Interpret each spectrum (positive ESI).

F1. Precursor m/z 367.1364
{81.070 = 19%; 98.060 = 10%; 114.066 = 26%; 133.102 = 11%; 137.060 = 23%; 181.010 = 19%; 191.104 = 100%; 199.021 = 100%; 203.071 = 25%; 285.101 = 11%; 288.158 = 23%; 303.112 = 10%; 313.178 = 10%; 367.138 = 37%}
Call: Ion formula probably C16H24NaO8+. tR 246 s.
Annotated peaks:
81.070: C6H9+
133.102: C10H13+
137.060: C8H9O2+
181.010: C6H6NaO5+
191.104: C10H16NaO2+
199.021: C6H8NaO6+
367.138: precursor

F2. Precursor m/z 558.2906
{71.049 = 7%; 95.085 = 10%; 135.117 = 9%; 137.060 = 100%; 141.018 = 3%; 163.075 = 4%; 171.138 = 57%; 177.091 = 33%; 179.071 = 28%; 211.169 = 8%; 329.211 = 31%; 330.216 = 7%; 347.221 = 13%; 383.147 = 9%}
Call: Ion formula probably C27H44NO11+. This ion alone may not settle the call. tR 242 s.
Annotated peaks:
71.049: C4H7O+
95.085: C7H11+
135.117: C10H15+
137.060: C8H9O2+
171.138: C10H19O2+
177.091: C11H13O2+
179.071: C10H11O3+
211.169: C13H23O2+
329.211: C21H29O3+
347.221: C21H31O4+

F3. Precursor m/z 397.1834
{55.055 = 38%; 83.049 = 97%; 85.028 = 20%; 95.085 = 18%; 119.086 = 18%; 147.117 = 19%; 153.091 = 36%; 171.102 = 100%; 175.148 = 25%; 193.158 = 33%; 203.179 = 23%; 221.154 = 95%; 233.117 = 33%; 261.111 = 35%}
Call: C18H30NaO8+; most likely C18H30O8 as [M+Na]+. No structure assigned. This scan alone may not settle the call. tR 246 s.
Annotated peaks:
55.055: C4H7+
83.049: C5H7O+
85.028: C4H5O2+
95.085: C7H11+
119.086: C9H11+
147.117: C11H15+
153.091: C9H13O2+
171.102: C9H15O3+
175.148: C13H19+
193.158: C13H21O+
203.179: C15H23+
221.154: C14H21O2+
261.111: C15H17O4+

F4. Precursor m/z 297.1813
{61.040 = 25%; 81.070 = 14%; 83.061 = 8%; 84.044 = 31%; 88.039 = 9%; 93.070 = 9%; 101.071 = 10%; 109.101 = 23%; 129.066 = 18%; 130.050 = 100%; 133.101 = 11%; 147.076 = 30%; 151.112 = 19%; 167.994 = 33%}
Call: C15H25N2O4+; most likely C15H24N2O4 as [M+H]+. No structure assigned. tR 224 s.
Annotated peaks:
81.070: C6H9+
83.061: C4H7N2+
84.044: C4H6NO+
88.039: C3H6NO2+
93.070: C7H9+
101.071: C4H9N2O+
109.101: C8H13+
129.066: C5H9N2O2+
130.050: C5H8NO3+
133.101: C10H13+
147.076: C5H11N2O3+
151.112: C10H15O+

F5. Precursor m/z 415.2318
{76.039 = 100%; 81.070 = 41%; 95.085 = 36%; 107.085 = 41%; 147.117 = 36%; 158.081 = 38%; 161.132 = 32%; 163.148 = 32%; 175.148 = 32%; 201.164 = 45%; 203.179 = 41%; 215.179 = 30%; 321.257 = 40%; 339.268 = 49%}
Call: C21H35O8+; most likely C21H34O8 as [M+H]+. No structure assigned. tR 269 s.
Annotated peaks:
81.070: C6H9+
95.085: C7H11+
107.085: C8H11+
147.117: C11H15+
161.132: C12H17+
163.148: C12H19+
175.148: C13H19+
201.164: C15H21+
203.179: C15H23+
215.179: C16H23+

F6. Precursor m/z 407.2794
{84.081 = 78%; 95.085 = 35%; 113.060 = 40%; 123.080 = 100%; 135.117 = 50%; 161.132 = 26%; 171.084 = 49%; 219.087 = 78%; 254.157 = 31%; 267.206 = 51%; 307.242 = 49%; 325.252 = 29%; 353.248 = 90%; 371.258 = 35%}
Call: Mass differences fit 2 H2O to 371.258, 3 H2O to 353.248. By mass alone: 161.132 C12H17+, 135.117 C10H15+, 123.080 C8H11O+, 113.060 C6H9O2+, 95.085 C7H11+, 84.081 C5H10N+. Formula: undetermined. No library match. tR 249 s.

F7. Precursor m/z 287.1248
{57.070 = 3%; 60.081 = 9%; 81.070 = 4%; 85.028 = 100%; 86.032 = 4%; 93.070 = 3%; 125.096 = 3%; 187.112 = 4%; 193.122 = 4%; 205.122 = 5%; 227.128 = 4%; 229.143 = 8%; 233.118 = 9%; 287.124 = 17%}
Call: Ion formula probably C15H20NaO4+. tR 220 s.
Annotated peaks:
81.070: C6H9+
85.028: C4H5O2+
205.122: C13H17O2+
227.128: C12H19O4+
233.118: C14H17O3+
287.124: precursor
Possible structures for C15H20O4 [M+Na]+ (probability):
judaicin (eudesmane naphthofuran), CC1C(=O)OC2C1CCC1(C)C(=O)C=CC(C)(O)C21 (0.20)
something else (0.80)

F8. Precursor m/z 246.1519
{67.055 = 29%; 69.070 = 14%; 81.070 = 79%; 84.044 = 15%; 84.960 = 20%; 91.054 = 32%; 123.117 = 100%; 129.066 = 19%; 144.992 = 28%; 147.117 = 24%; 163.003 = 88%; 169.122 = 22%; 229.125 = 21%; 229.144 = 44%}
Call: Ion formula probably C12H24NO2S+. The call may need more than this one scan. tR 241 s.
Annotated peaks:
67.055: C5H7+
69.070: C5H9+
81.070: C6H9+
84.044: C4H6NO+
91.054: C7H7+
123.117: C9H15+
147.117: C11H15+
169.122: C10H17O2+
229.125: C12H21O2S+

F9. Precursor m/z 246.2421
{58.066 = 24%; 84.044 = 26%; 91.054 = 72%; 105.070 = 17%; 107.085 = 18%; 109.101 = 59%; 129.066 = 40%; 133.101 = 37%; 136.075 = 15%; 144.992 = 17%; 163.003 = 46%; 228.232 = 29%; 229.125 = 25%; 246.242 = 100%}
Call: Ion formula probably C14H32NO2+. tR 227 s.

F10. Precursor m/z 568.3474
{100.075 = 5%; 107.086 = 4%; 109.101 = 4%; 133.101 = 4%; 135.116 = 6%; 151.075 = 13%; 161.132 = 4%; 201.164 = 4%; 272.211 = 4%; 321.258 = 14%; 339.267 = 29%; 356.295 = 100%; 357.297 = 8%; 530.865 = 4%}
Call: C30H50NO9+; most likely C30H49NO9 as [M+H]+. No structure assigned. tR 278 s.
Annotated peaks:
100.075: C5H10NO+
107.086: C8H11+
135.116: C10H15+
151.075: C9H11O2+
161.132: C12H17+
201.164: C15H21+
339.267: C24H35O+
356.295: C24H38NO+
Possible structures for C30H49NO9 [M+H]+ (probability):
CC(CCC(N)=O)C1CCC2C3CCC4CC(OC5OC(C(=O)O)C(O)C(O)C5O)CCC4(C)C3CC(O)C12C (in silico) (0.16)
something else (0.84)

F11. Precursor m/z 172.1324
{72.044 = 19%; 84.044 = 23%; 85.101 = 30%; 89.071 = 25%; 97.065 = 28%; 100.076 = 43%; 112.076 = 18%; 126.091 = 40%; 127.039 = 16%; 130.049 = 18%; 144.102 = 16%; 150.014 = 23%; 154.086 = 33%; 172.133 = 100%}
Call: Ion formula probably C9H18NO2+. tR 227 s.
Annotated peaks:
72.044: C3H6NO+
84.044: C4H6NO+
85.101: C6H13+
97.065: C6H9O+
100.076: C5H10NO+
112.076: C6H10NO+
126.091: C7H12NO+
144.102: C7H14NO2+
172.133: precursor

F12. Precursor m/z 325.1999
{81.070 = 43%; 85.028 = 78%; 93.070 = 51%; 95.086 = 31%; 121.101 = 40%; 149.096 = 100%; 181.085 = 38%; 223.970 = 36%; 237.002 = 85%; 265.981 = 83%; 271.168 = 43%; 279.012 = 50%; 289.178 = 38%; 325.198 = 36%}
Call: Ion formula probably C18H29O5+. This scan alone may not settle the call. tR 229 s.
Annotated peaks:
81.070: C6H9+
85.028: C4H5O2+
93.070: C7H9+
95.086: C7H11+
121.101: C9H13+
149.096: C10H13O+
181.085: C10H13O3+
271.168: C18H23O2+
325.198: precursor

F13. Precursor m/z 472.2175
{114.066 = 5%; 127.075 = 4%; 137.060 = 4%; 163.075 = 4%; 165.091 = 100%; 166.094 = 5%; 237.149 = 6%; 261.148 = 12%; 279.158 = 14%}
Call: [M+NH4]+ of C22H30O10; probably alpha-CEHC glucuronide, Cc1c(C)c2c(c(C)c1OC1OC(C(=O)O)C(O)C(O)C1O)CCC(C)(CCC(=O)O)O2 or a near isomer. tR 233 s.
Annotated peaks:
137.060: C8H9O2+
165.091: C10H13O2+
237.149: C14H21O3+
261.148: C16H21O3+
279.158: C16H23O4+
Possible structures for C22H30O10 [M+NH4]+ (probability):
alpha-CEHC glucuronide, Cc1c(C)c2c(c(C)c1OC1OC(C(=O)O)C(O)C(O)C1O)CCC(C)(CCC(=O)O)O2 (0.35)
something else (0.65)

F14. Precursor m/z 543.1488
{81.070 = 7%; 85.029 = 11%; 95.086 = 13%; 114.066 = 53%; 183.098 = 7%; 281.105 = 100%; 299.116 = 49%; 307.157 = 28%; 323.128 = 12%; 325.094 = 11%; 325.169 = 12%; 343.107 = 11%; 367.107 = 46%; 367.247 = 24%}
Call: By mass alone: 114.066 C4H8N3O+, 95.086 C7H11+, 85.029 C4H5O2+, 81.070 C6H9+. Formula: undetermined. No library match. tR 271 s.

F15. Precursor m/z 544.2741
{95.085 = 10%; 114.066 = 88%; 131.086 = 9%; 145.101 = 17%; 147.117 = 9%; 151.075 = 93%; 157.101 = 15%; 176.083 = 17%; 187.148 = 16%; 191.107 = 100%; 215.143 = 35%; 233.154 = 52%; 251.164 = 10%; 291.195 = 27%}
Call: Ion formula probably C26H42NO11+. tR 266 s.
Annotated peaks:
95.085: C7H11+
131.086: C10H11+
145.101: C11H13+
147.117: C11H15+
151.075: C9H11O2+
157.101: C12H13+
176.083: C11H12O2+•
187.148: C14H19+
191.107: C12H15O2+
215.143: C15H19O+
233.154: C15H21O2+
251.164: C15H23O3+
291.195: C18H27O3+

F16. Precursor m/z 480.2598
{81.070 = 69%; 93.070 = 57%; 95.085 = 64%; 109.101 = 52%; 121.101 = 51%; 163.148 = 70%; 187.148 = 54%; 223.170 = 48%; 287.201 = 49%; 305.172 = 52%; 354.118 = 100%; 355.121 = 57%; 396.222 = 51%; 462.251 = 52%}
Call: Ion formula probably C25H38NO8+. This ion alone may not settle the call. tR 229 s.
Annotated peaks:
81.070: C6H9+
93.070: C7H9+
95.085: C7H11+
109.101: C8H13+
121.101: C9H13+
163.148: C12H19+
187.148: C14H19+
223.170: C14H23O2+
287.201: C19H27O2+
354.118: C16H20NO8+

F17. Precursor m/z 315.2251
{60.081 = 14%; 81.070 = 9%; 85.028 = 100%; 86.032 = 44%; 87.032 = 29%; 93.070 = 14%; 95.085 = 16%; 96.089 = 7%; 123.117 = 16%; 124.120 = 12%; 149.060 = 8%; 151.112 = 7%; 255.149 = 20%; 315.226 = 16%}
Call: By mass alone: 95.085 C7H11+, 93.070 C7H9+, 85.028 C4H5O2+, 81.070 C6H9+, 60.081 C3H10N+. Formula: undetermined. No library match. tR 224 s.

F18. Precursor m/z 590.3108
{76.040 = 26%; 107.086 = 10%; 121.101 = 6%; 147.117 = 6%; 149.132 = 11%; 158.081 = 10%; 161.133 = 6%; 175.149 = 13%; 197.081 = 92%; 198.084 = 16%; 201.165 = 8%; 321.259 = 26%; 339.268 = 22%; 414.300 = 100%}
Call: Ranked ion formulas (unconfirmed): C35H44NO7+ 0.55. If C35H44NO7+: main product ions: 339.268 C24H35O+, 321.259 C24H33+, 197.081 C10H13O4+, 175.149 C13H19+, 161.133 C12H17+, 158.081 C7H12NO3+, 149.132 C11H17+, 147.117 C11H15+, 121.101 C9H13+, 107.086 C8H11+, 76.040 C2H6NO2+. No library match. tR 244 s.

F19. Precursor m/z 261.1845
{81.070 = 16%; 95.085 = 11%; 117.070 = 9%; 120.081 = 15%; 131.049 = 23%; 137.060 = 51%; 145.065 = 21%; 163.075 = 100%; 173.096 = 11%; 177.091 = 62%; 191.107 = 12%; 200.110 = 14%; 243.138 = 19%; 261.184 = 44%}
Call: Ranked ion formulas (unconfirmed): C17H25O2+ 0.55. If C17H25O2+: fragments: 191.107 C12H15O2+, 177.091 C11H13O2+, 173.096 C12H13O+, 163.075 C10H11O2+, 145.065 C10H9O+, 137.060 C8H9O2+, 131.049 C9H7O+, 117.070 C9H9+, 95.085 C7H11+, 81.070 C6H9+. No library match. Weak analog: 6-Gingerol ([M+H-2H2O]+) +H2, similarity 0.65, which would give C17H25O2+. tR 235 s.

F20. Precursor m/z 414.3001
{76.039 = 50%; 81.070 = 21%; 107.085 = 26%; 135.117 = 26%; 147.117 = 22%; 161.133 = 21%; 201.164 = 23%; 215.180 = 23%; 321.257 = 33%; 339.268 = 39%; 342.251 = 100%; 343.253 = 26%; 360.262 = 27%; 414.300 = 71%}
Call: Composition C26H40NO3+; not identified further. tR 274 s.
Annotated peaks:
76.039: C2H6NO2+
81.070: C6H9+
107.085: C8H11+
135.117: C10H15+
147.117: C11H15+
161.133: C12H17+
201.164: C15H21+
215.180: C16H23+
321.257: C24H33+
339.268: C24H35O+
414.300: precursor

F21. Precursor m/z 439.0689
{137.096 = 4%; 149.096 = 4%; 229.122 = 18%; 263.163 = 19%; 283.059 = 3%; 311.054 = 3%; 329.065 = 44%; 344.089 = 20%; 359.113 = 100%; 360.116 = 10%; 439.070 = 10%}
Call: Ion formula probably C19H19O10S+. tR 235 s.
Annotated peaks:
137.096: C9H13O+
229.122: C15H17O2+
329.065: C17H13O7+
344.089: C18H16O7+•
359.113: C19H19O7+
439.070: precursor

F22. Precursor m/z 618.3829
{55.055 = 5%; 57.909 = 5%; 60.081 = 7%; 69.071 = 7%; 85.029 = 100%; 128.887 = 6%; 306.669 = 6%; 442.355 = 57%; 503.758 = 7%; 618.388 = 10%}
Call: C31H56NO11+; most likely C31H55NO11 as [M+H]+. No structure assigned. Likely class: Fatty Acyls. tR 277 s.
Annotated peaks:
55.055: C4H7+
60.081: C3H10N+
69.071: C5H9+
85.029: C4H5O2+
442.355: C25H48NO5+
618.388: precursor

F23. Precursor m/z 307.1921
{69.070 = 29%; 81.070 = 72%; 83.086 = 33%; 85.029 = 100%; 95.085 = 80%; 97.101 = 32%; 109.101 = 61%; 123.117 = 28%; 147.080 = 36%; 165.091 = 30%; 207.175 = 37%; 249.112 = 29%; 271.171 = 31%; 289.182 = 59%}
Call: Mass differences fit H2O to 289.182, 2 H2O to 271.171. By mass alone: 123.117 C9H15+, 109.101 C8H13+, 97.101 C7H13+, 95.085 C7H11+, 85.029 C4H5O2+, 83.086 C6H11+, 81.070 C6H9+, 69.070 C5H9+. Formula: undetermined. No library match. tR 251 s.

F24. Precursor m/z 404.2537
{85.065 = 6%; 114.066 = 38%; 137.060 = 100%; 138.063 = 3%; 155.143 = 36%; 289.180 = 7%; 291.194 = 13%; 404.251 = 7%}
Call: Ranked ion formulas (unconfirmed): C22H34N3O4+ 0.51. Top candidate: [M+H]+ of C22H33N3O4. If C22H34N3O4+: main product ions: 291.194 C18H27O3+, 289.180 C18H25O3+, 155.143 C10H19O+, 137.060 C8H9O2+, 114.066 C4H8N3O+, 85.065 C5H9O+. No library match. tR 277 s.

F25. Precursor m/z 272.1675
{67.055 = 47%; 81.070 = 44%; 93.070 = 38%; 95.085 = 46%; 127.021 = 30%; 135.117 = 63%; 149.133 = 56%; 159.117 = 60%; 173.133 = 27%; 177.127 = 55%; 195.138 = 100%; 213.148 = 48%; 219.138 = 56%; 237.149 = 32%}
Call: Composition C14H26NO2S+; not identified further. This scan alone may not settle the call. tR 250 s.
Annotated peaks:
67.055: C5H7+
81.070: C6H9+
93.070: C7H9+
95.085: C7H11+
127.021: C6H7OS+
135.117: C10H15+
149.133: C11H17+
159.117: C12H15+
173.133: C13H17+
177.127: C12H17O+
195.138: C12H19O2+

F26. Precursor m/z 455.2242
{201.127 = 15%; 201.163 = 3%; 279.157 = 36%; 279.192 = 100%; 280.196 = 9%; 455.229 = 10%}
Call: C21H36NaO9+; most likely C21H36O9 as [M+Na]+. No structure assigned. tR 223 s.
Annotated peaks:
201.127: C14H17O+
279.157: C14H24NaO4+
279.192: C15H28NaO3+
455.229: precursor

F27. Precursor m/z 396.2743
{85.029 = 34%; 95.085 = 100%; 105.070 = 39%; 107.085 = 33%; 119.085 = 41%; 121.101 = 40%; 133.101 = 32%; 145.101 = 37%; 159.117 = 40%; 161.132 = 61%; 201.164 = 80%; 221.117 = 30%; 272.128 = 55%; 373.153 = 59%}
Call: C22H38NO5+; most likely C22H34O5 as [M+NH4]+. No structure assigned. tR 257 s.
Annotated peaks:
85.029: C4H5O2+
95.085: C7H11+
105.070: C8H9+
107.085: C8H11+
119.085: C9H11+
121.101: C9H13+
133.101: C10H13+
145.101: C11H13+
159.117: C12H15+
161.132: C12H17+
201.164: C15H21+
221.117: C13H17O3+
Possible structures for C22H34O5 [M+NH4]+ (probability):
Pleuromutilin, C=CC1(C)CC(OC(=O)CO)C2(C)C(C)CCC3(CCC(=O)C32)C(C)C1O (0.14)
something else (0.86)

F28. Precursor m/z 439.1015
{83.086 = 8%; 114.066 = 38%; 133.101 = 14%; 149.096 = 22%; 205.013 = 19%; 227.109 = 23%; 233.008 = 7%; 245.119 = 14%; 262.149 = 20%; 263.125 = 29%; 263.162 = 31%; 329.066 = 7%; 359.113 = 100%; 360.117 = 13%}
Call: By mass alone: 133.101 C10H13+, 114.066 C4H8N3O+, 83.086 C6H11+. Formula: undetermined. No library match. tR 229 s.

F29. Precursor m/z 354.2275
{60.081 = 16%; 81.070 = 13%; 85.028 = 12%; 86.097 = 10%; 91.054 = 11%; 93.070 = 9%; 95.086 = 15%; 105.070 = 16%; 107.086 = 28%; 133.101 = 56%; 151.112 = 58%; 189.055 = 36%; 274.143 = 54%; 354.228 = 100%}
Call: C19H32NO5+; most likely C19H31NO5 as [M+H]+. No structure assigned. tR 238 s.
Annotated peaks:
60.081: C3H10N+
81.070: C6H9+
85.028: C4H5O2+
86.097: C5H12N+
91.054: C7H7+
93.070: C7H9+
95.086: C7H11+
105.070: C8H9+
107.086: C8H11+
133.101: C10H13+
151.112: C10H15O+
189.055: C11H9O3+
274.143: C16H20NO3+
354.228: precursor
Possible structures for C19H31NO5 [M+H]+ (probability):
CCC=CCC1C(=O)CCC1CC(=O)OC(CC(=O)[O-])C[N+](C)(C)C (in silico) (0.19)
something else (0.81)

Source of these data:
Organism: Homo sapiens
Mass spectrometer: Q Exactive
Sample metadata: method: C18 RP-UHPLC, positive mode, Q Exactive; clinical group: type 1 diabetes, overweight; material: urine
Data set: IIN - Seed Urine Data
